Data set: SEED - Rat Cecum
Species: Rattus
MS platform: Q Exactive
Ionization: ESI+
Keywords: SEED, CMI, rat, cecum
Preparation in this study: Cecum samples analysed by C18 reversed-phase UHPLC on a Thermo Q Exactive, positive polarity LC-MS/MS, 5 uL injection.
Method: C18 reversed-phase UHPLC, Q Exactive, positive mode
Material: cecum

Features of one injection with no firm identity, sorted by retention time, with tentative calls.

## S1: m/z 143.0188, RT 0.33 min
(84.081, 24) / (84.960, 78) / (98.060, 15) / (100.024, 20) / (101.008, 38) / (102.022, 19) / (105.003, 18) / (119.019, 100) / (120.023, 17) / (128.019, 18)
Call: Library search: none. Formula: undetermined. Precursor loses C2H2O to 101.008.

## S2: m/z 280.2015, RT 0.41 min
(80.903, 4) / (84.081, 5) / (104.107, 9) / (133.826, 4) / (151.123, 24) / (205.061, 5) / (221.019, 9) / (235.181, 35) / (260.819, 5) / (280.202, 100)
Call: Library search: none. Formula candidates: C15H26N3O2+, score 0.51. If right, neutral C15H25N3O2, [M+H]+. Under C15H26N3O2+: main product ions: 235.181 C14H23N2O+, 151.123 C9H15N2+, 104.107 C5H14NO+, 84.081 C5H10N+. Precursor loses CH3NO to 235.181.

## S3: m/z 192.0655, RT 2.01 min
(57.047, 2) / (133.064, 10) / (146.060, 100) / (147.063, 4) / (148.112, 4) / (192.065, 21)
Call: Tentatively 5-hydroxyindole-3-acetic acid, O=C(O)Cc1c[nH]c2ccc(O)cc12 (C10H9NO3, [M+H]+).
Possible structures for C10H9NO3 [M+H]+ (probability): 5-hydroxyindole-3-acetic acid, O=C(O)Cc1c[nH]c2ccc(O)cc12: 0.55 | (2-oxo-2,3-dihydro-1H-indol-3-yl)acetic acid, O=C(O)CC1C(O)=Nc2ccccc21: 0.07 | none of these: 0.38
Annotated peaks: m/z 192.065 C10H10NO3+ precursor | m/z 146.060 C9H8NO+ (loss of CH2O2) | m/z 133.064 C9H9O+ (loss of CHNO2)

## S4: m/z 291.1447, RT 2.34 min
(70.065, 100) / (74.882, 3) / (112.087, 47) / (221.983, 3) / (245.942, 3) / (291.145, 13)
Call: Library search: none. Formula candidates: C14H19N4O3+, score 0.72. If right, neutral C14H18N4O3, [M+H]+. Under C14H19N4O3+: peaks explained: 112.087 C5H10N3+, 70.065 C4H8N+.

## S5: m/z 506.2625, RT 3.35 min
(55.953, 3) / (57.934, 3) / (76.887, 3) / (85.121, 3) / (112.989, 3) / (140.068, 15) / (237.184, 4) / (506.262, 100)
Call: Tentatively CC(=O)NCCCCN(CCCNC(=O)CCc1ccc(O)cc1)C(=O)CCc1ccc(O)cc1 (C27H37N3O5, [M+Na]+). Another ion of the same compound would help confirm this.
Annotated peaks: m/z 506.262 C27H37N3NaO5+ precursor | m/z 237.184 C13H23N3O+• | m/z 140.068 C5H11NNaO2+

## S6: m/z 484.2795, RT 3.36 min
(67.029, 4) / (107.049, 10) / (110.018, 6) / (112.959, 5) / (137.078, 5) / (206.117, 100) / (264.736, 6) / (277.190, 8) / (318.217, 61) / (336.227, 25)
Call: Tentatively CC(=O)NCCCCN(CCCNC(=O)CCc1ccc(O)cc1)C(=O)CCc1ccc(O)cc1 (C27H37N3O5, [M+H]+).
Possible structures for C27H37N3O5 [M+H]+ (probability): CC(=O)NCCCCN(CCCNC(=O)CCc1ccc(O)cc1)C(=O)CCc1ccc(O)cc1: 0.64 | none of these: 0.36
Annotated peaks: m/z 336.227 C18H30N3O3+ | m/z 318.217 C18H28N3O2+ | m/z 277.190 C16H25N2O2+ | m/z 206.117 C12H16NO2+ | m/z 107.049 C7H7O+ | m/z 67.029 C3H3N2+

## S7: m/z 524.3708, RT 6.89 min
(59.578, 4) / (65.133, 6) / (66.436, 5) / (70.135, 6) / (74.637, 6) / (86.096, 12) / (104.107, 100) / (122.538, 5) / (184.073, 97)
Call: Ion formula C26H55NO7P+; adduct and structure open. Class: Glycerophospholipids.
Annotated peaks: m/z 184.073 C5H15NO4P+ | m/z 104.107 C5H14NO+ | m/z 86.096 C5H12N+
